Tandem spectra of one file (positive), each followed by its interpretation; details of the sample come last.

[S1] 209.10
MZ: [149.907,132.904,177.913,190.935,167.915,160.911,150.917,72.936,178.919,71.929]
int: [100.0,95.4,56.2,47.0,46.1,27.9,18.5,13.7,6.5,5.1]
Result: Reads as inorganic or metal-containing ion. Confidence 0.80. Retention time: 1176 s.

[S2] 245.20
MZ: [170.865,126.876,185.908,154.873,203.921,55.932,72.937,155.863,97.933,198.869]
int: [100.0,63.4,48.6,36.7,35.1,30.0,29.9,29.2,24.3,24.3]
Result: Reads as inorganic or metal-containing ion. This scan alone may not settle the call. Confidence 0.78. Retention time: 1176 s.

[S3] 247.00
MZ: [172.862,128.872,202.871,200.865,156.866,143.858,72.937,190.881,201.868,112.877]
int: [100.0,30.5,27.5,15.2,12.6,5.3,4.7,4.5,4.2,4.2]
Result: Reads as inorganic or metal-containing ion. Confidence 0.80. Retention time: 1176 s.

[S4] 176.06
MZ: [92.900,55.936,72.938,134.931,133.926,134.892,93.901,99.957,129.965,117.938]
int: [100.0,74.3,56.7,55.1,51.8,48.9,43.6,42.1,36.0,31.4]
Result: Reads as inorganic or metal-containing ion. Confidence 0.80. Retention time: 1176 s.

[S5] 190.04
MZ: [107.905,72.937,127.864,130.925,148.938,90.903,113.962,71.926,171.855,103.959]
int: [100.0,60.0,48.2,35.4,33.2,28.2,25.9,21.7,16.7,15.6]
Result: Reads as inorganic or metal-containing ion. Confidence 0.80. Retention time: 1177 s.

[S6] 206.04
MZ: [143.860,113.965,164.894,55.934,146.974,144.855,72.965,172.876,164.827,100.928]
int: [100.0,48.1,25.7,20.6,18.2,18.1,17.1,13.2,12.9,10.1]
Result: Reads as inorganic or metal-containing ion. This scan alone may not settle the call. Confidence 0.78. Retention time: 1177 s.

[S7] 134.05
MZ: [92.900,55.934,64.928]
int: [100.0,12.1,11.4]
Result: Reads as inorganic or metal-containing ion. Confidence 0.80. Retention time: 1177 s.

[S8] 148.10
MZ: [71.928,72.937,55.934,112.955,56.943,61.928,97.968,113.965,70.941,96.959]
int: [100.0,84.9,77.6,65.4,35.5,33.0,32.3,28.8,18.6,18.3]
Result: Reads as inorganic or metal-containing ion. Confidence 0.80. Retention time: 1177 s.

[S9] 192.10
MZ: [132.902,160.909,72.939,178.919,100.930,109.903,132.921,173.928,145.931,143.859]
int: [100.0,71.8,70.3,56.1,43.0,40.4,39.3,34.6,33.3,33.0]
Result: Reads as inorganic or metal-containing ion. Confidence 0.80. Retention time: 1177 s.

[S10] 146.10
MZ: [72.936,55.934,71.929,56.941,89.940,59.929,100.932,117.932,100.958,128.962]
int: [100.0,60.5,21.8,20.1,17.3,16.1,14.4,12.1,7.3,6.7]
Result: Reads as inorganic or metal-containing ion. Confidence 0.80. Retention time: 1177 s.

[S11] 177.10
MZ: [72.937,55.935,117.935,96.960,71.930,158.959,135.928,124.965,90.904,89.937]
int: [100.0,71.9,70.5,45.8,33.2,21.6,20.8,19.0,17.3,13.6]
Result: Reads as inorganic or metal-containing ion. Confidence 0.80. Retention time: 1177 s.

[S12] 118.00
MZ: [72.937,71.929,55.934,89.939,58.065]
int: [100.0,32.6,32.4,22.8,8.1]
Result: Reads as inorganic or metal-containing ion. Confidence 0.80. Retention time: 1178 s.

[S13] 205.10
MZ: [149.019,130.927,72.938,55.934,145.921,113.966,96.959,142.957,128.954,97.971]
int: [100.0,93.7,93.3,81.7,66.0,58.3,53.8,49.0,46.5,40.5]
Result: Reads as inorganic or metal-containing ion. This scan alone may not settle the call. Confidence 0.78. Retention time: 1178 s.

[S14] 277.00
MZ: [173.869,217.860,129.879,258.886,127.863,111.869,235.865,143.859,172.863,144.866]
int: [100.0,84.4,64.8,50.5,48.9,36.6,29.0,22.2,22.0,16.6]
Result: Reads as inorganic or metal-containing ion. Confidence 0.80. Retention time: 1178 s.

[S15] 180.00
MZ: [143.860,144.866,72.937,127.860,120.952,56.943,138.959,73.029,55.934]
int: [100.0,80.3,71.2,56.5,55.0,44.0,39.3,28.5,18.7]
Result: Reads as inorganic or metal-containing ion. Confidence 0.80. Retention time: 1178 s.

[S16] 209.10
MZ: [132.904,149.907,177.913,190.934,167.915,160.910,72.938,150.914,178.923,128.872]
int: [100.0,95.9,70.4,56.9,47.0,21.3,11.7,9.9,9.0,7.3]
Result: Reads as inorganic or metal-containing ion. Confidence 0.80. Retention time: 1178 s.

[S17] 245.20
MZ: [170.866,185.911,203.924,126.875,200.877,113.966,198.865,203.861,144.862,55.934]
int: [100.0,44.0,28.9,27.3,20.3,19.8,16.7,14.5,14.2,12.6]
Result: Reads as inorganic or metal-containing ion. Confidence 0.80. Retention time: 1178 s.

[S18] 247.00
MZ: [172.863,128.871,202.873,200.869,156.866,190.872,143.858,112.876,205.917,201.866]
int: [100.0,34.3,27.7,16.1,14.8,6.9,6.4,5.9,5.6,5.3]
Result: Reads as inorganic or metal-containing ion. Confidence 0.80. Retention time: 1178 s.

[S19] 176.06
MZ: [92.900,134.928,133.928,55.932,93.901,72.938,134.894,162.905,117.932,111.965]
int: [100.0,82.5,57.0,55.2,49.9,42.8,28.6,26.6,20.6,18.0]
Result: Reads as inorganic or metal-containing ion. Confidence 0.80. Retention time: 1179 s.

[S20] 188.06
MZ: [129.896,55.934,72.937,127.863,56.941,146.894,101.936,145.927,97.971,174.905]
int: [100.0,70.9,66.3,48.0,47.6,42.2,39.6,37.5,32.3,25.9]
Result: Reads as inorganic or metal-containing ion. This scan alone may not settle the call. Confidence 0.78. Retention time: 1179 s.

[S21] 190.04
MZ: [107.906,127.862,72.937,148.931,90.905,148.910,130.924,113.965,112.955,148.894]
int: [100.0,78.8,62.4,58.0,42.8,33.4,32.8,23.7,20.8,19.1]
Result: Reads as inorganic or metal-containing ion. Confidence 0.80. Retention time: 1179 s.

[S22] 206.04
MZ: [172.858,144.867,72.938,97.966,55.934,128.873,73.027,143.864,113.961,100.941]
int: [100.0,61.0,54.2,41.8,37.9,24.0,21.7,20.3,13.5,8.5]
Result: Reads as inorganic or metal-containing ion. Confidence 0.80. Retention time: 1179 s.

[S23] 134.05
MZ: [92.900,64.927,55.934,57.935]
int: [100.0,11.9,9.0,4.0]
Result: Reads as inorganic or metal-containing ion. Confidence 0.80. Retention time: 1179 s.

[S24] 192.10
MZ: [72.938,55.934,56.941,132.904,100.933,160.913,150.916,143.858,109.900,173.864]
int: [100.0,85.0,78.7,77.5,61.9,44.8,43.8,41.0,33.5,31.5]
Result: Reads as inorganic or metal-containing ion. Confidence 0.80. Retention time: 1179 s.

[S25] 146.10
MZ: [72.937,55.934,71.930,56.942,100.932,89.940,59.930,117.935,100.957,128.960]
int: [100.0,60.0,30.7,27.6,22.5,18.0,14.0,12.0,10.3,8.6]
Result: Reads as inorganic or metal-containing ion. Confidence 0.80. Retention time: 1180 s.

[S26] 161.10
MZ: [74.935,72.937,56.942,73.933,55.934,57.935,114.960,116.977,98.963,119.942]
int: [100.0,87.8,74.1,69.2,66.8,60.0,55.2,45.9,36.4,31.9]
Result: Reads as inorganic or metal-containing ion. Confidence 0.80. Retention time: 1180 s.

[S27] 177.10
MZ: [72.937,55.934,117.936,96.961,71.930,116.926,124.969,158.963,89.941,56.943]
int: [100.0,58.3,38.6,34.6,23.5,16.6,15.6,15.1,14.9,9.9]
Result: Reads as inorganic or metal-containing ion. Confidence 0.80. Retention time: 1180 s.

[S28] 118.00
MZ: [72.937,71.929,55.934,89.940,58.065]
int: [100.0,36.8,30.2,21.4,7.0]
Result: Reads as inorganic or metal-containing ion. Confidence 0.80. Retention time: 1180 s.

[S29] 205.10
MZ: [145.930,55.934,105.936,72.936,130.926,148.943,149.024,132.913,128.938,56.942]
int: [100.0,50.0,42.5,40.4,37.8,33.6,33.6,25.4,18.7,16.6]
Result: Reads as inorganic or metal-containing ion. This scan alone may not settle the call. Confidence 0.78. Retention time: 1180 s.

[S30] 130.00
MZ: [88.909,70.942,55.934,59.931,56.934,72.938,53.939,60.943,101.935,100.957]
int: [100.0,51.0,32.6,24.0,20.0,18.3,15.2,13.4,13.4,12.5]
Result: Reads as inorganic or metal-containing ion. Confidence 0.80. Retention time: 1180 s.

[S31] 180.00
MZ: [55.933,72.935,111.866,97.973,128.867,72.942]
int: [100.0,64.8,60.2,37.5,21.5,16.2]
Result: Reads as inorganic or metal-containing ion. This scan alone may not settle the call. Confidence 0.78. Retention time: 1180 s.

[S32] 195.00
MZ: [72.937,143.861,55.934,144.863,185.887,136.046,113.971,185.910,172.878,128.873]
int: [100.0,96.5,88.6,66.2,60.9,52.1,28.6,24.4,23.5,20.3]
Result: Reads as inorganic or metal-containing ion. This scan alone may not settle the call. Confidence 0.78. Retention time: 1180 s.

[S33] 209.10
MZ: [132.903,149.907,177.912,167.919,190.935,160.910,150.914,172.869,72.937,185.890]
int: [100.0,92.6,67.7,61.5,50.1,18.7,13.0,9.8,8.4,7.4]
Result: Reads as inorganic or metal-containing ion. Confidence 0.80. Retention time: 1181 s.

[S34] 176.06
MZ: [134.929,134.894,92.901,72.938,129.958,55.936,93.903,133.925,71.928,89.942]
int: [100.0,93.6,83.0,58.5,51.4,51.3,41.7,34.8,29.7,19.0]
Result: Reads as inorganic or metal-containing ion. Confidence 0.80. Retention time: 1181 s.

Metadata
Organism: Mus musculus
MS platform: ABI Sciex 5600 TripleTOF
Material: serum
Treatment: untreated control
Genotype: wild type
Sample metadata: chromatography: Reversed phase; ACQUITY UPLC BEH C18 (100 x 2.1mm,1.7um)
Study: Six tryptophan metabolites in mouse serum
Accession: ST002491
